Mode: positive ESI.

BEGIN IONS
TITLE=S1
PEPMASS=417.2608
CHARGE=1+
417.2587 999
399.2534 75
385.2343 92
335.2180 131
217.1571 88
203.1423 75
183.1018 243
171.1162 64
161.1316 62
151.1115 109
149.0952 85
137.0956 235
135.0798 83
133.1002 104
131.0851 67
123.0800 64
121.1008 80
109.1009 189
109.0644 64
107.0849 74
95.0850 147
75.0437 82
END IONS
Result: Precursor loses CH4O to 385.2343. Low-mass fragments fit 171.1162 C13H15+, 161.1316 C12H17+, 151.1115 C10H15O+, 149.0952 C10H13O+, 137.0956 C9H13O+, 135.0798 C9H11O+, 131.0851 C10H11+, 123.0800 C8H11O+, 121.1008 C9H13+, 109.1009 C8H13+, 109.0644 C7H9O+, 107.0849 C8H11+, 95.0850 C7H11+, 75.0437 C3H7O2+. Observed at 19.8 min.

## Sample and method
Source given for the study: environmental samples
Acquired on: LTQ Orbitrap Elite
Extract: solid phase extraction, PPL 200 mg
Material: bulk seawater dissolved organic matter
Dataset: IIN - SeaScape2019 Bloom1+2 Bulk Water Community Metabolome (DOM)
